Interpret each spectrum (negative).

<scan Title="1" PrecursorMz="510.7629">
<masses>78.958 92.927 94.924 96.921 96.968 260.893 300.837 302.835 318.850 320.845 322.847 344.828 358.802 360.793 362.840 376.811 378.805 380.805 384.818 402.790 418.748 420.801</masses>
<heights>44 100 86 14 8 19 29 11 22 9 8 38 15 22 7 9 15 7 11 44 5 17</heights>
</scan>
Likely inorganic or metal-containing ion. Confidence 0.65.

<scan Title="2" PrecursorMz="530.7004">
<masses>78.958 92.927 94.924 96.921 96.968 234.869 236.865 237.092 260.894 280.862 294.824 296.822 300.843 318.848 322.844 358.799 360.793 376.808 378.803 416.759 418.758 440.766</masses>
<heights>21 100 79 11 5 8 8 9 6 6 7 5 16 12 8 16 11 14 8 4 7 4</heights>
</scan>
Likely inorganic or metal-containing ion. Confidence 0.65.

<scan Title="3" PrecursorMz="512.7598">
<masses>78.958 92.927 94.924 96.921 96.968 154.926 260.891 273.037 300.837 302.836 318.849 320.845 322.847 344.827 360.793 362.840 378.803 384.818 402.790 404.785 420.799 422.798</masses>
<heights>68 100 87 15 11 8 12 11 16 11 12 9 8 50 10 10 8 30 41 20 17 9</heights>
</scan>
Likely inorganic or metal-containing ion. Confidence 0.65.

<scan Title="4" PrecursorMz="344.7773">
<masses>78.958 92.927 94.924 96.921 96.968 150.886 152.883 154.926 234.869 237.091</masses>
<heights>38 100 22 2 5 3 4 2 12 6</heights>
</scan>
Likely inorganic or metal-containing ion. Confidence 0.65.

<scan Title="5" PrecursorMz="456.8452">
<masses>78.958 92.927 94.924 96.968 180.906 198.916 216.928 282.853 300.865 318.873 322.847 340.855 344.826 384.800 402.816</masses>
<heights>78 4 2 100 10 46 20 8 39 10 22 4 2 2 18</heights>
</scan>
Likely inorganic or metal-containing ion. Confidence 0.80.

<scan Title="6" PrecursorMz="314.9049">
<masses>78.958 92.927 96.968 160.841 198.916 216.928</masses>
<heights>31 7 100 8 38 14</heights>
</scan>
Likely inorganic or metal-containing ion. Confidence 0.80.

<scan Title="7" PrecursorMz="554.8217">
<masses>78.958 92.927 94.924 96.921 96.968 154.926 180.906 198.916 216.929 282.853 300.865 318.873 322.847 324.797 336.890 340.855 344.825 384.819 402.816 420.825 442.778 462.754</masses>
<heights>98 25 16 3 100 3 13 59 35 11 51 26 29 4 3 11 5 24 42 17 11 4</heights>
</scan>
Likely inorganic or metal-containing ion. Confidence 0.80.

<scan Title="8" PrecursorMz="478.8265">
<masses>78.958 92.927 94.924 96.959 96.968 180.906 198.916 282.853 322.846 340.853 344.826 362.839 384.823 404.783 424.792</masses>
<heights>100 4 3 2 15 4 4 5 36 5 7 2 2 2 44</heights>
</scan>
Likely inorganic or metal-containing ion. Confidence 0.80.

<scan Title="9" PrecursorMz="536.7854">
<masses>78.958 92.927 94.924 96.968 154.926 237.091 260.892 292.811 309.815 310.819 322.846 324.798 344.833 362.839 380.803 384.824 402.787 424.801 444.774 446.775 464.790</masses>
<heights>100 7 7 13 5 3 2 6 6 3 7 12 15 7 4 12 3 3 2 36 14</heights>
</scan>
Likely inorganic or metal-containing ion. Confidence 0.80.

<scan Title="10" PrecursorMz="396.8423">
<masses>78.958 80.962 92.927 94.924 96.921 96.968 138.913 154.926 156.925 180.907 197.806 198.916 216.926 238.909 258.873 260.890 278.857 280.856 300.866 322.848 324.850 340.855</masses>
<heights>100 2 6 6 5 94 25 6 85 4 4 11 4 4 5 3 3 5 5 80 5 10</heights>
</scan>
Likely inorganic or metal-containing ion. Confidence 0.80.

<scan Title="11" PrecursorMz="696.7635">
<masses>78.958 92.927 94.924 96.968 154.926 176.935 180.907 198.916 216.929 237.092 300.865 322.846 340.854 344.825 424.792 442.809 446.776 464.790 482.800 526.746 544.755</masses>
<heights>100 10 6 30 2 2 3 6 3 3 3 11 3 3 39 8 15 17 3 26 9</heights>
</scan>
Likely inorganic or metal-containing ion. Confidence 0.80.

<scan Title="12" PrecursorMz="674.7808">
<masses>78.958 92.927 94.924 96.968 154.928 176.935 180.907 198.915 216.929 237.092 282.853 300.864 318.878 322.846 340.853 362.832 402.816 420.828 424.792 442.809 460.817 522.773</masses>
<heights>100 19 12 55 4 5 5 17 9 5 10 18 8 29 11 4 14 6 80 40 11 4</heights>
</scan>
Likely inorganic or metal-containing ion. Confidence 0.65.

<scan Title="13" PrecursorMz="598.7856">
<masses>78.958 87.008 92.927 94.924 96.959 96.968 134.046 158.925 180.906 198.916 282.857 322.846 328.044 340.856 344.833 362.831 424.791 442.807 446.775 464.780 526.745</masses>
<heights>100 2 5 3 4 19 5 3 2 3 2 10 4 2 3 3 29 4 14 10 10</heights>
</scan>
Likely inorganic or metal-containing ion. Confidence 0.65.

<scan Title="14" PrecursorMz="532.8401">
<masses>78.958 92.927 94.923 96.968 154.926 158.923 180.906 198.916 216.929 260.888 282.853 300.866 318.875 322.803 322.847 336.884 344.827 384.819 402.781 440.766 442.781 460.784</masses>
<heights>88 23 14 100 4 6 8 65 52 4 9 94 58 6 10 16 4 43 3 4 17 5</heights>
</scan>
Likely inorganic or metal-containing ion. Confidence 0.65.

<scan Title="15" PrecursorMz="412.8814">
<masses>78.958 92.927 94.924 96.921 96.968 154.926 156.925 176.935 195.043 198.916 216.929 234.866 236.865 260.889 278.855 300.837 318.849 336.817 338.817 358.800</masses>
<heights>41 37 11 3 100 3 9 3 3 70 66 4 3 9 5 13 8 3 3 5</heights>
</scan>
Likely inorganic or metal-containing ion. Confidence 0.80.

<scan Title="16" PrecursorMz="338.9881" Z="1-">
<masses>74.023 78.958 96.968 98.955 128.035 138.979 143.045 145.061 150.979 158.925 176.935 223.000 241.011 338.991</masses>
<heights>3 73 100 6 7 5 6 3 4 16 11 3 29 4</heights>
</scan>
Ion formula C6H13O12P2-; adduct and structure open. This scan alone may not settle the call. Confidence 0.98.
Fragment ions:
  78.958 O3P-
  96.968 H2O4P-
  138.979 C2H4O5P-
  150.979 C3H4O5P-

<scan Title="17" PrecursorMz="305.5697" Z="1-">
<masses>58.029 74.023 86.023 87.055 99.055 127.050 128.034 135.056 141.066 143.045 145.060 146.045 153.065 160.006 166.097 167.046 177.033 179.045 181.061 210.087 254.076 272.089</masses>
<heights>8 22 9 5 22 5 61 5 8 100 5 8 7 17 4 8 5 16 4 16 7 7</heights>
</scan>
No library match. No formula scored well. Fragments with one fitting formula: 99.055 C4H7N2O-, 87.055 C3H7N2O-, 58.029 C2H4NO-.

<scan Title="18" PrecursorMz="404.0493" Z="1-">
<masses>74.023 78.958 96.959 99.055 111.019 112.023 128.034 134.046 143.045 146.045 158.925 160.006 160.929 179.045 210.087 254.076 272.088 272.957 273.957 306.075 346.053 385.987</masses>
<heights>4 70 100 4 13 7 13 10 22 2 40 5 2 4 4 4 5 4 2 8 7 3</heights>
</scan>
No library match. No formula scored well. Fragments with one fitting formula: 143.045 C5H7N2O3-, 128.034 C5H6NO3-, 111.019 C4H3N2O2-.

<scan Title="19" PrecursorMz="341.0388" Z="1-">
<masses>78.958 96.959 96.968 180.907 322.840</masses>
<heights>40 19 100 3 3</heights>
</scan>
Likely inorganic or metal-containing ion. Confidence 0.80.

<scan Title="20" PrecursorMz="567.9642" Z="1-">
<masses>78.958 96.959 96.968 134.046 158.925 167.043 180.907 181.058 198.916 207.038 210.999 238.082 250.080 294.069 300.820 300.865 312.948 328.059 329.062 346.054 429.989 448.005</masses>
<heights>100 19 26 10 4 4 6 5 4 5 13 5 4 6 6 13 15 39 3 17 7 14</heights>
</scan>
Likely inorganic or metal-containing ion. Confidence 0.80.

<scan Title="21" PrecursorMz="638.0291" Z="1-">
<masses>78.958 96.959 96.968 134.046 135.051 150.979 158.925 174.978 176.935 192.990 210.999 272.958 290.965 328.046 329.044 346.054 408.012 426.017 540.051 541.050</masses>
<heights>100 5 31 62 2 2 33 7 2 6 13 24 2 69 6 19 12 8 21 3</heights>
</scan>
C15H23N5O17P3-; most likely C15H24N5O17P3 as [M-H]-. No structure assigned. Likely class: Purine nucleotides. Confidence 0.75.
Chance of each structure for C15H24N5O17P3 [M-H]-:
  Nc1ncnc2c1ncn2C1OC(COP(=O)(O)OP(=O)(O)OP(=O)(O)OCC2OC(O)C(O)C2O)C(O)C1O (10%)
  ADP-ribose 2'-phosphate, Nc1ncnc2c1ncn2C1OC(COP(=O)(O)OP(=O)(O)OC2OC(CO)C(O)C2O)C(O)C1OP(=O)(O)O (9%)
  ADP-ribose 1''-phosphate, Nc1ncnc2c1ncn2C1OC(COP(=O)(O)OP(=O)(O)OCC2OC(OP(=O)(O)O)C(O)C2O)C(O)C1O (9%)
  Nc1ncnc2c1ncn2C1OC(COP(=O)(O)OP(=O)(O)O)C(O)C1OP(=O)(O)OCC1OC(O)C(O)C1O (5%)
  Nc1ncnc2c1ncn2C1OC(COP(=O)(O)OP(=O)(O)OCC2OC(O)C(OP(=O)(O)O)C2O)C(O)C1O (4%)
  other (63%)
Fragment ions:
  78.958 O3P-
  96.968 H2O4P-
  192.990 C5H6O6P-
  210.999 C5H8O7P-
  540.051 C15H20N5O13P2- (H3PO4 lost)

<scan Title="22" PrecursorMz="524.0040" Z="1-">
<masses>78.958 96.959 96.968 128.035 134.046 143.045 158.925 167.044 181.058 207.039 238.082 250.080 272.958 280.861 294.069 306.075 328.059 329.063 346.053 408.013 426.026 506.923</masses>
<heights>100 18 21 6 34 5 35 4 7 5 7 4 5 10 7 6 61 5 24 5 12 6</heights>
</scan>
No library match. No formula scored well. Mass differences fit H3PO4 to 426.026. Fragments with one fitting formula: 128.035 C5H6NO3-.

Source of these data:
Organism listed for the study: Rattus norvegicus
MS platform: Thermo Q Exactive HF-X Orbitrap
This injection: method: negative ion mode, reversed phase HSS T3; chromatography: Reversed phase; ACQUITY UPLC HSS T3 (100 x 2.1mm,1.8um); material: Rat H9C2 cell line
Data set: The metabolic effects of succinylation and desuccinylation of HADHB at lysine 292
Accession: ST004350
